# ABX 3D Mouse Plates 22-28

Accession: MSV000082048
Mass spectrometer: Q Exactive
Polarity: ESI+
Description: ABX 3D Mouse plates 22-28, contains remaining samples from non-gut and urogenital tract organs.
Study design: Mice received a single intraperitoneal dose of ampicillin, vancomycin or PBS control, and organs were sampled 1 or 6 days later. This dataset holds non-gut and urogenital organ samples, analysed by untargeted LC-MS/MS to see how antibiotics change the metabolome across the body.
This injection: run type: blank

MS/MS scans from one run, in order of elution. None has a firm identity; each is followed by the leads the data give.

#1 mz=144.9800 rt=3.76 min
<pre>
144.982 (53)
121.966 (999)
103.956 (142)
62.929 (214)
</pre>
Reads as inorganic or metal-containing ion. This scan alone may not settle the call.

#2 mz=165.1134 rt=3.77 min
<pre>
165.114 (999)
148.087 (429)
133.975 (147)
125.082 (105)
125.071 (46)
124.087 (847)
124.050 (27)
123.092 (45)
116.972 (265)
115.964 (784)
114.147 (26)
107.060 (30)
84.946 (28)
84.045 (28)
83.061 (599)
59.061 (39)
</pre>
Best ion formula, uncertain: C8H13N4+.
Annotated peaks: 59.061 = C2H7N2+; 83.061 = C4H7N2+ loss of C4H6N2; 123.092 = C7H11N2+ loss of CH2N2; 124.087 = C6H10N3+ loss of C2H3N; 125.082 = C5H9N4+ loss of C3H4; 148.087 = C8H10N3+ loss of NH3; 165.114 = C8H13N4+ (precursor)

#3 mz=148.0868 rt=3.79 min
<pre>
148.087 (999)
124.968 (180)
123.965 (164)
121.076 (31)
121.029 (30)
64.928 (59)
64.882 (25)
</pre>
Best ion formula, uncertain: C8H10N3+. This scan alone may not settle the call.

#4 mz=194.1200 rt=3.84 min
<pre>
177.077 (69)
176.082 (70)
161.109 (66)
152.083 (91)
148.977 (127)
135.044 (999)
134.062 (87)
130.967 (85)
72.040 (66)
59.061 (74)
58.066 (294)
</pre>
By mass alone: 58.066 C3H8N+.

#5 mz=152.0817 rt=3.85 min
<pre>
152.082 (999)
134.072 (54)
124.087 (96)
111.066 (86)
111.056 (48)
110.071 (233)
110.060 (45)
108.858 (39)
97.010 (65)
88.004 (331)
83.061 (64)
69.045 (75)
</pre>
Composition C7H10N3O+; not identified further.
Annotated peaks: 69.045 = C3H5N2+ loss of C4H5NO; 83.061 = C4H7N2+ loss of C3H3NO; 110.060 = C6H8NO+ loss of CH2N2; 110.071 = C5H8N3+ loss of C2H2O; 111.056 = C5H7N2O+ loss of C2H3N; 124.087 = C6H10N3+ loss of CO; 134.072 = C7H8N3+ loss of H2O; 152.082 = C7H10N3O+ (precursor)

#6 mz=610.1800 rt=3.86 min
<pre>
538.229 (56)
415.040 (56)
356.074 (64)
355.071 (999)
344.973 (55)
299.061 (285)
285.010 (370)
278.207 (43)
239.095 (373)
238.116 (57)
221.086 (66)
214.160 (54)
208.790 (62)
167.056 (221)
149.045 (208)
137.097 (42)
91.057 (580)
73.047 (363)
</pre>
Reads as siloxane background ion.

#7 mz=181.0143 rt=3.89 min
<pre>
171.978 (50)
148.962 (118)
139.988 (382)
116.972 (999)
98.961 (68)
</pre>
Reads as inorganic or metal-containing ion.

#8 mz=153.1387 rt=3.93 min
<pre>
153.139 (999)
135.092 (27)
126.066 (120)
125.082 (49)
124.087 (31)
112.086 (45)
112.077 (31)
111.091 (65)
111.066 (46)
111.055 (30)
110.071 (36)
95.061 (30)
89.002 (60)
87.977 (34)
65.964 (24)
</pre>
Best ion formula, uncertain: C9H17N2+. Another ion of the same compound would help confirm this.

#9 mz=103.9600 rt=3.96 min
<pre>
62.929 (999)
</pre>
Reads as inorganic or metal-containing ion. This scan alone may not settle the call.

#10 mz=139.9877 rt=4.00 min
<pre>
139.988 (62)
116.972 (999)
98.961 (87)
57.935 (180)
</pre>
Reads as inorganic or metal-containing ion. This scan alone may not settle the call.

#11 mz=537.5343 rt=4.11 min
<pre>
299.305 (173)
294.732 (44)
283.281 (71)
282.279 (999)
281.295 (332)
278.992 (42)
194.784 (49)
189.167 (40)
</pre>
Tentatively N-[2-(hexadecanoylamino)ethyl]hexadecanamide, CCCCCCCCCCCCCCCC(=O)NCCNC(=O)CCCCCCCCCCCCCCC or a related isomer (C34H68N2O2, [M+H]+).
Annotated peaks: 281.295 = C18H37N2+; 282.279 = C18H36NO+; 299.305 = C18H39N2O+
Ranked candidates for C34H68N2O2 [M+H]+: N-[2-(hexadecanoylamino)ethyl]hexadecanamide, CCCCCCCCCCCCCCCC(=O)NCCNC(=O)CCCCCCCCCCCCCCC: 0.39; other: 0.61

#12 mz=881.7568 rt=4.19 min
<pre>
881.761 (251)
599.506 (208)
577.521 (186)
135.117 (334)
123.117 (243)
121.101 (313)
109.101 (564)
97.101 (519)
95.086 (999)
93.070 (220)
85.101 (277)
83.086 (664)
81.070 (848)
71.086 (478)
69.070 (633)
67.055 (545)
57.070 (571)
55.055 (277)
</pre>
C55H102NaO6+; most likely C55H102O6 as [M+Na]+. No structure assigned. Likely class: Glycerolipids.
Annotated peaks: 55.055 = C4H7+; 57.070 = C4H9+; 67.055 = C5H7+; 69.070 = C5H9+; 71.086 = C5H11+; 81.070 = C6H9+; 83.086 = C6H11+; 85.101 = C6H13+; 93.070 = C7H9+; 95.086 = C7H11+; 97.101 = C7H13+; 109.101 = C8H13+; 121.101 = C9H13+; 123.117 = C9H15+; 135.117 = C10H15+; 577.521 = C37H69O4+; 599.506 = C39H67O4+; 881.761 = C55H102NaO6+ (precursor)

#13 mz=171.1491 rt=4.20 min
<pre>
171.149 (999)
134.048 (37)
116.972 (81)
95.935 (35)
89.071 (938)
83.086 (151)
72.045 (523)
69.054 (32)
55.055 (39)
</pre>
C9H19N2O+; most likely C9H18N2O as [M+H]+. No structure assigned.
Annotated peaks: 55.055 = C4H7+; 72.045 = C3H6NO+ loss of C6H13N; 83.086 = C6H11+ loss of C3H8N2O; 89.071 = C3H9N2O+ loss of C6H10; 171.149 = C9H19N2O+ (precursor)
Ranked candidates for C9H18N2O [M+H]+: 3-Cyclohexyl-1,1-dimethylurea, CN(C)C(=O)NC1CCCCC1: 0.14; other: 0.86

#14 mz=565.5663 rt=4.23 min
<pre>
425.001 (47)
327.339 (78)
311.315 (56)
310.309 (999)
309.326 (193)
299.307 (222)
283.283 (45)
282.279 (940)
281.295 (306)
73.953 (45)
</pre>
Tentatively N-[2-(hexadecanoylamino)ethyl]octadecanamide, CCCCCCCCCCCCCCCCCC(=O)NCCNC(=O)CCCCCCCCCCCCCCC or a related isomer (C36H72N2O2, [M+H]+).
Annotated peaks: 281.295 = C18H37N2+; 282.279 = C18H36NO+; 299.307 = C18H39N2O+; 309.326 = C20H41N2+; 310.309 = C20H40NO+; 327.339 = C20H43N2O+
Ranked candidates for C36H72N2O2 [M+H]+: N-[2-(hexadecanoylamino)ethyl]octadecanamide, CCCCCCCCCCCCCCCCCC(=O)NCCNC(=O)CCCCCCCCCCCCCCC: 0.43; other: 0.57

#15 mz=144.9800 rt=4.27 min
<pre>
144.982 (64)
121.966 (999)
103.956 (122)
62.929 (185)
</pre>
Reads as inorganic or metal-containing ion. This scan alone may not settle the call.

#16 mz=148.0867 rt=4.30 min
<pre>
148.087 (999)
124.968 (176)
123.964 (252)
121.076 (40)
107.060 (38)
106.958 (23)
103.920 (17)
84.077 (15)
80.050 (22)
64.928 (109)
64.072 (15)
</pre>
Best ion formula, uncertain: C8H10N3+.

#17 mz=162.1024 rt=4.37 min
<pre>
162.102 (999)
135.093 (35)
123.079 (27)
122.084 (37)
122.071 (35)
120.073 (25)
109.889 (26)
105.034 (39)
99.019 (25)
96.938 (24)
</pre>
Composition C9H12N3+; not identified further. This scan alone may not settle the call.

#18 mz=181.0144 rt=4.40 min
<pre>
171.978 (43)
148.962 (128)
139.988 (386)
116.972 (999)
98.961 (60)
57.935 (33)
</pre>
Reads as inorganic or metal-containing ion.

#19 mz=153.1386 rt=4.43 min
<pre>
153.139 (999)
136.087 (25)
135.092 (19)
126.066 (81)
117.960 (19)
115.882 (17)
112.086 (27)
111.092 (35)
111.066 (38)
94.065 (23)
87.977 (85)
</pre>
Best ion formula, uncertain: C9H17N2+. This scan alone may not settle the call.

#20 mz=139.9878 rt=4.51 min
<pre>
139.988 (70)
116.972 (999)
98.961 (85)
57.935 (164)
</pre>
Reads as nickel adduct ion (NiC4H6N2+).

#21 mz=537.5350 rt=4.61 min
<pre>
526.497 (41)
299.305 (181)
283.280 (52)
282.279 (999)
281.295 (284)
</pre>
Tentatively N-[2-(hexadecanoylamino)ethyl]hexadecanamide, CCCCCCCCCCCCCCCC(=O)NCCNC(=O)CCCCCCCCCCCCCCC or a related isomer (C34H68N2O2, [M+H]+). Likely class: Fatty Acyls.
Annotated peaks: 281.295 = C18H37N2+; 282.279 = C18H36NO+; 299.305 = C18H39N2O+
Ranked candidates for C34H68N2O2 [M+H]+: N-[2-(hexadecanoylamino)ethyl]hexadecanamide, CCCCCCCCCCCCCCCC(=O)NCCNC(=O)CCCCCCCCCCCCCCC: 0.40; other: 0.60

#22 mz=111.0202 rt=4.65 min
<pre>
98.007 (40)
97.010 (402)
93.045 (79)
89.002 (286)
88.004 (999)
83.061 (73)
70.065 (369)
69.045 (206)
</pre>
Unassigned.

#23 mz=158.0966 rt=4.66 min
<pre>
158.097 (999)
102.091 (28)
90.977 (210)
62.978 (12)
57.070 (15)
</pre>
Reads as inorganic or metal-containing ion. This scan alone may not settle the call.

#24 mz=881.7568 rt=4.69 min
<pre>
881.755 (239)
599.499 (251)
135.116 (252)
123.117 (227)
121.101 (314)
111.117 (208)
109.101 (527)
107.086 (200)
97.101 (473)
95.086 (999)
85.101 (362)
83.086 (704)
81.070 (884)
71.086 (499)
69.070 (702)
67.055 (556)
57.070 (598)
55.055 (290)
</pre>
C55H102NaO6+; most likely C55H102O6 as [M+Na]+. No structure assigned.
Annotated peaks: 55.055 = C4H7+; 57.070 = C4H9+; 67.055 = C5H7+; 69.070 = C5H9+; 71.086 = C5H11+; 81.070 = C6H9+; 83.086 = C6H11+; 85.101 = C6H13+; 95.086 = C7H11+; 97.101 = C7H13+; 107.086 = C8H11+; 109.101 = C8H13+; 111.117 = C8H15+; 121.101 = C9H13+; 123.117 = C9H15+; 135.116 = C10H15+; 599.499 = C37H68NaO4+; 881.755 = C55H102NaO6+ (precursor)

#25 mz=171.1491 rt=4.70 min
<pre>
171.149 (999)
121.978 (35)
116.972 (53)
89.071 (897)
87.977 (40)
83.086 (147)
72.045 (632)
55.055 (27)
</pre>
C9H19N2O+; most likely C9H18N2O as [M+H]+. No structure assigned.
Annotated peaks: 72.045 = C3H6NO+ loss of C6H13N; 83.086 = C6H11+ loss of C3H8N2O; 89.071 = C3H9N2O+ loss of C6H10; 171.149 = C9H19N2O+ (precursor)
Ranked candidates for C9H18N2O [M+H]+: 3-Cyclohexyl-1,1-dimethylurea, CN(C)C(=O)NC1CCCCC1: 0.14; other: 0.86
